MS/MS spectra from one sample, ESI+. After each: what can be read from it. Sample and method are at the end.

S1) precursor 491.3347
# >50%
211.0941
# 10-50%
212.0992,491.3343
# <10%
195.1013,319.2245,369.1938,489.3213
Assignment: Ranked ion formulas (unconfirmed): C27H48NaO6+ 0.16. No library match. Retention time: 8.4 min.

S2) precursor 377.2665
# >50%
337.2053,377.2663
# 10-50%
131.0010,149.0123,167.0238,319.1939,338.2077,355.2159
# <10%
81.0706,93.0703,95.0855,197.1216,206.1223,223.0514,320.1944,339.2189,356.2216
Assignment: Composition C21H38NaO4+; not identified further. Another ion of the same compound would help confirm this. Much of the strong signal is not assigned to this ion. Retention time: 8.2 min.

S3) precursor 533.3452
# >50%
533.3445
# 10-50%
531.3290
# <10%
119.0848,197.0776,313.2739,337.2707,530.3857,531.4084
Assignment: Tentative composition C29H50NaO7+. Retention time: 8.7 min.

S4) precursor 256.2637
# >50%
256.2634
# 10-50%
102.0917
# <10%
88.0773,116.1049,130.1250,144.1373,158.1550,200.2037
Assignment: [M+H]+ of C16H33NO; a weak lead is amylamine-C11:0, CCCCCCCCCCC(=O)NCCCCC or something close to it. Class: Fatty Acyls. This scan alone may not settle the call. Confidence 0.69. Retention time: 8.3 min.
Fragment ions: m/z 102.0917 C5H12NO+ | m/z 158.1550 C9H20NO+ loss of C7H14 | m/z 256.2634 precursor

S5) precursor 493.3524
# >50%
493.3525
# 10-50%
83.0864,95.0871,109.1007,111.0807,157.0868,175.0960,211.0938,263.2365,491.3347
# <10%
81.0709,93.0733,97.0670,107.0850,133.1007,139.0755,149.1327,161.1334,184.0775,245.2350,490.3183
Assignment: Tentative composition C29H49O6+. Confidence 0.66. Retention time: 8.7 min.
Candidates for C29H48O6 [M+H]+, with the chance of each: 0.07 28-Homodolicholide, CC=C(C(C)C)C(O)C(O)C(C)C1CCC2C3COC(=O)C4CC(O)C(O)CC4(C)C3CCC12C | 0.05 CC(C1CCC1)C(O)C(O)C(C)C1CCC2C3CC(=O)OC4CC(O)C(O)CC4(C)C3CCC12C | 0.04 CCC(O)C(C)C1OC1CC(C)C=CC=C(C)C1OC(=O)CC(OC)CCCC(OC)C=CC1C | 0.84 other
Fragment ions: m/z 81.0709 C6H9+ | m/z 83.0864 C6H11+ | m/z 107.0850 C8H11+ | m/z 109.1007 C8H13+ | m/z 111.0807 C7H11O+ | m/z 133.1007 C10H13+ | m/z 139.0755 C8H11O2+ | m/z 149.1327 C11H17+ | m/z 157.0868 C8H13O3+ | m/z 161.1334 C12H17+ | m/z 175.0960 C8H15O4+ | m/z 493.3525 precursor

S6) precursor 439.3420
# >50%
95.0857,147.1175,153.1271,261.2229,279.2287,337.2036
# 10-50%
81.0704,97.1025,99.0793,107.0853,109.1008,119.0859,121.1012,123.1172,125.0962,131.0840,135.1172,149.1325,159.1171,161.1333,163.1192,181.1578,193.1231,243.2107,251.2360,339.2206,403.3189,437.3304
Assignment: Tentative composition C26H47O5+. Confidence 0.52. Retention time: 8.7 min.
Fragment ions: m/z 81.0704 C6H9+ | m/z 95.0857 C7H11+ | m/z 107.0853 C8H11+ | m/z 109.1008 C8H13+ | m/z 119.0859 C9H11+ | m/z 121.1012 C9H13+ | m/z 123.1172 C9H15+ | m/z 125.0962 C8H13O+ | m/z 135.1172 C10H15+ | m/z 147.1175 C11H15+ | m/z 149.1325 C11H17+ | m/z 153.1271 C10H17O+ | m/z 159.1171 C12H15+ | m/z 161.1333 C12H17+ | m/z 193.1231 C12H17O2+ | m/z 261.2229 C18H29O+

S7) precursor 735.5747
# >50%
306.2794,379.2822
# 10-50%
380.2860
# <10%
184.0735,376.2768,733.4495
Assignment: Tentative composition C42H80NaO8+. Confidence 0.79. Retention time: 8.7 min.
Fragment ions: m/z 379.2822 C21H40NaO4+

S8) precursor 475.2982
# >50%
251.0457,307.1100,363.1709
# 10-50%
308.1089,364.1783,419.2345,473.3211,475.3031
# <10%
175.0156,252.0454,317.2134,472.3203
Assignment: Tentative composition C28H44O4P+. This scan alone may not settle the call. Retention time: 8.4 min.

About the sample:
Source given for the study: food metagenome
Mass spectrometer: maXis
Preparation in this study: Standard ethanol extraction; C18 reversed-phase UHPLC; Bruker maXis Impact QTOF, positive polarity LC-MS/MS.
This injection: method: C18 RP-UHPLC, positive mode, maXis Impact; material: poppy seed; extract: ethanol
Study: GFOP - Food - Plate11 grain nut
Tags: Global FoodOmics, GFOP, food, grain, nut, metabolome
Accession: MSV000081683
